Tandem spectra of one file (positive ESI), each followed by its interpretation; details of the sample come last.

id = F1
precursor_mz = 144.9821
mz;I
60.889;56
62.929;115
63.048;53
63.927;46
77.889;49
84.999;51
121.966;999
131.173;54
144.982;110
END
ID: Reads as inorganic or metal-containing ion. Eluted at 8.2 min.

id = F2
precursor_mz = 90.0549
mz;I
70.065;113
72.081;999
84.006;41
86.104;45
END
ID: Ion formula C3H8NO2+; adduct and structure open. Much of the strong signal is not assigned to this ion. Eluted at 7.7 min.

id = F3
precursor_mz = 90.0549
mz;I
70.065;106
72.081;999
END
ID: Ion formula C3H8NO2+; adduct and structure open. Much of the strong signal is not assigned to this ion. Eluted at 8.6 min.

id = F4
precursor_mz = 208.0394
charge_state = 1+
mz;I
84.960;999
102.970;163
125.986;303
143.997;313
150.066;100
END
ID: Probably not a sample metabolite as such: calcium adduct ion, CaC7H10N3O2+. Eluted at 8.0 min.

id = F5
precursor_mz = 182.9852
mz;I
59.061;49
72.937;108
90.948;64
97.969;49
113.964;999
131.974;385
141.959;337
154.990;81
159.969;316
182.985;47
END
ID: Reads as inorganic or metal-containing ion. Eluted at 8.1 min.

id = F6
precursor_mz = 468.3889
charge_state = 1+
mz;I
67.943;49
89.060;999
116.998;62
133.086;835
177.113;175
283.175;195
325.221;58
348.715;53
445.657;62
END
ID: C24H54NO7+; most likely C24H50O7 as [M+NH4]+. No structure assigned. Likely class: Organooxygen compounds. Eluted at 8.0 min.
Peak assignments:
- 325.221 = C15H33O7+
- 283.175 = C12H27O7+
Possible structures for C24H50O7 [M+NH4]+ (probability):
- Hexaethylene glycol monododecyl ether, CCCCCCCCCCCCOCCOCCOCCOCCOCCOCCO: 9%
- CCCCCCCCCCC(C)OCCOCCOCCOCCOCCOCCO (in silico): 5%
- CCCCCCCC(CCCC)OCCOCCOCCOCCOCCOCCO: 4%
- none of these: 82%

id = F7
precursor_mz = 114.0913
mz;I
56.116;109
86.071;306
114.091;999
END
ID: Best ion formula, uncertain: C6H12NO+. This scan alone may not settle the call. Eluted at 8.3 min.

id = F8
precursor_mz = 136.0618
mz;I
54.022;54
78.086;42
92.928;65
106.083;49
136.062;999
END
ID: Best ion formula, uncertain: C5H6N5+. Eluted at 8.6 min.

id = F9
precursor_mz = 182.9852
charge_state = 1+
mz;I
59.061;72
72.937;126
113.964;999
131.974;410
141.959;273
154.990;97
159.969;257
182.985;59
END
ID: Reads as inorganic or metal-containing ion. Eluted at 8.6 min.

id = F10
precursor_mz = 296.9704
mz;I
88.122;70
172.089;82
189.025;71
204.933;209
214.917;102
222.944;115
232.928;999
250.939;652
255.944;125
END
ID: Reads as inorganic or metal-containing ion. Eluted at 7.8 min.

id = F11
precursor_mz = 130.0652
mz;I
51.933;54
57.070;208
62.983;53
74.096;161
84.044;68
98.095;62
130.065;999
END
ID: Best ion formula, uncertain: C9H8N+. Eluted at 8.5 min.

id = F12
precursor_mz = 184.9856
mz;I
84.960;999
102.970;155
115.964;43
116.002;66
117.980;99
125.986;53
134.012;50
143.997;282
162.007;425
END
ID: Reads as inorganic or metal-containing ion. Eluted at 8.1 min.

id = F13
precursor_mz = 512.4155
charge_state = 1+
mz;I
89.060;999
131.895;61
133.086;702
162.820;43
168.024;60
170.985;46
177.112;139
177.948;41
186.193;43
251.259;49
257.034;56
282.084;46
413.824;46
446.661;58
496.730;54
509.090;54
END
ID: By mass alone: 133.086 C6H13O3+, 89.060 C4H9O2+. Commonly read as 133.086 (polyethylene glycol unit), 89.060 (polyethylene glycol unit), though other structures fit. Eluted at 8.6 min.

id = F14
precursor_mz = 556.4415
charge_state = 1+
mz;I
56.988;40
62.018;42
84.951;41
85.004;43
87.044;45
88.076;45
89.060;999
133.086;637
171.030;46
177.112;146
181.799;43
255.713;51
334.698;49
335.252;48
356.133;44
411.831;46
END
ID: Tentatively Octaethylene glycol monododecyl ether, CCCCCCCCCCCCOCCOCCOCCOCCOCCOCCOCCOCCO or a related isomer (C28H58O9, [M+NH4]+). Likely class: Organooxygen compounds. Eluted at 8.3 min.
Peak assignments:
- 177.112 = C8H17O4+
- 133.086 = C6H13O3+
- 89.060 = C4H9O2+
- 87.044 = C4H7O2+
Possible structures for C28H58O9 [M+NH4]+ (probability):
- Octaethylene glycol monododecyl ether, CCCCCCCCCCCCOCCOCCOCCOCCOCCOCCOCCOCCO: 44%
- none of these: 56%

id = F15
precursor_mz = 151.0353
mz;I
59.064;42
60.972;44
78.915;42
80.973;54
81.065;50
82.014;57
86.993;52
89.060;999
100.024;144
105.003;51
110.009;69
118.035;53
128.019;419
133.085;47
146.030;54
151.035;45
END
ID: Probably not a sample metabolite as such: magnesium adduct ion, MgC5H7N2O2+. Eluted at 8.3 min.

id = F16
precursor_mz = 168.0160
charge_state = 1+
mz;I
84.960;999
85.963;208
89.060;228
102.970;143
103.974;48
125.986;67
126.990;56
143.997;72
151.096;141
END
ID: Reads as inorganic or metal-containing ion. Eluted at 7.8 min.

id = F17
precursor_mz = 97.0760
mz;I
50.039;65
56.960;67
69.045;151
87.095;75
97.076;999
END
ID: C5H9N2+; most likely C5H8N2 as [M+H]+. No structure assigned. Eluted at 8.6 min.

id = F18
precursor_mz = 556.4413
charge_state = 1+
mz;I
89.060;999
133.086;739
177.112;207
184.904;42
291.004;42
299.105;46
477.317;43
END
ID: Tentatively Octaethylene glycol monododecyl ether, CCCCCCCCCCCCOCCOCCOCCOCCOCCOCCOCCOCCO or a related isomer (C28H58O9, [M+NH4]+). Likely class: Organooxygen compounds. Eluted at 7.8 min.
Peak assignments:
- 177.112 = C8H17O4+
- 133.086 = C6H13O3+
- 89.060 = C4H9O2+
Possible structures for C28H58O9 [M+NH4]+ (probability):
- Octaethylene glycol monododecyl ether, CCCCCCCCCCCCOCCOCCOCCOCCOCCOCCOCCOCCO: 41%
- none of these: 59%

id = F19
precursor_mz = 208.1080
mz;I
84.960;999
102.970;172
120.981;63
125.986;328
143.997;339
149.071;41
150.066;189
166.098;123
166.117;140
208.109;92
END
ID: Best ion formula, uncertain: C10H14N3O2+. This spectrum alone may not be enough to confirm it. Much of the strong signal is not assigned to this ion. Eluted at 8.3 min.

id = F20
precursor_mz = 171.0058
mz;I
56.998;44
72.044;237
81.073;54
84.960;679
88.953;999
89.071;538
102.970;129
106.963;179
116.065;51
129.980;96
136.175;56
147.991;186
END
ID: Reads as inorganic or metal-containing ion. Eluted at 7.9 min.

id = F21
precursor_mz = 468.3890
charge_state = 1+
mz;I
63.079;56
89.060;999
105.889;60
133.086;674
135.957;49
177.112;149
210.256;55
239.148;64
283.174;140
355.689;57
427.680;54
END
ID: C24H54NO7+; most likely C24H50O7 as [M+NH4]+. No structure assigned. Likely class: Organooxygen compounds. Eluted at 8.6 min.
Peak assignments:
- 283.174 = C12H27O7+
Possible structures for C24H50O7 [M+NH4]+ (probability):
- Hexaethylene glycol monododecyl ether, CCCCCCCCCCCCOCCOCCOCCOCCOCCOCCO: 9%
- CCCCCCCCCCC(C)OCCOCCOCCOCCOCCOCCO (in silico): 5%
- CCCCCCCC(CCCC)OCCOCCOCCOCCOCCOCCO: 4%
- none of these: 82%

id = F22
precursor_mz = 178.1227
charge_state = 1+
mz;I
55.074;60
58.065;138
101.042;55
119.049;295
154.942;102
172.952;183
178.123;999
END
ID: Best ion formula, uncertain: C11H16NO+. Eluted at 7.8 min.
Peak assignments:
- 178.123 = precursor
- 119.049 = C8H7O+ loss of C3H9N
- 58.065 = C3H8N+
Possible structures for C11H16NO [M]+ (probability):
- trimethyl(phenacyl)azanium, C[N+](C)(C)CC(=O)c1ccccc1: 10%
- (2-formylphenyl)methyl-trimethylazanium, C[N+](C)(C)Cc1ccccc1C=O: 8%
- [(E)-2-(4-hydroxyphenyl)ethenyl]-trimethylazanium, C[N+](C)(C)C=Cc1ccc(O)cc1: 8%
- trimethyl-(4-methylbenzoyl)azanium, Cc1ccc(C(=O)[N+](C)(C)C)cc1: 4%
- none of these: 70%

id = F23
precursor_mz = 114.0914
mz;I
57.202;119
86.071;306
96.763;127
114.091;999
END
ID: Best ion formula, uncertain: C6H12NO+. This scan alone may not settle the call. Eluted at 7.8 min.

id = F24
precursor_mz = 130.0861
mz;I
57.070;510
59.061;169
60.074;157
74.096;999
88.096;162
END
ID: C6H12NO2+; most likely C6H11NO2 as [M+H]+. No structure assigned. Eluted at 8.4 min.
Peak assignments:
- 74.096 = C4H12N+ loss of C2O2
- 57.070 = C4H9+ loss of C2H3NO2

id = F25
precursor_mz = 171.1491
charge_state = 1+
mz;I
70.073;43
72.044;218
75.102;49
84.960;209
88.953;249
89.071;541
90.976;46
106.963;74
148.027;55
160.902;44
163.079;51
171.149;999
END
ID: C9H19N2O+; most likely C9H18N2O as [M+H]+. No structure assigned. Eluted at 8.5 min.
Peak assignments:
- 171.149 = precursor
- 89.071 = C3H9N2O+ loss of C6H10
- 72.044 = C3H6NO+ loss of C6H13N
Possible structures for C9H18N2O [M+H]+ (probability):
- 3-Cyclohexyl-1,1-dimethylurea, CN(C)C(=O)NC1CCCCC1: 9%
- 2-amino-N-cyclohexylpropanamide, CC(N)C(=O)NC1CCCCC1: 3%
- none of these: 88%

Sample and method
Source: Komagataella phaffii
Instrument: Q Exactive HF
This injection: carbon isotope: 12C (unlabelled); method: HILIC BEH Amide, positive mode, ddMS2, Q Exactive HF
Project: Komagataella phaffii metabolites BEH Amide 10mM HCOONH4 15min
Tags: yeast, HILIC, metabolites
Accession: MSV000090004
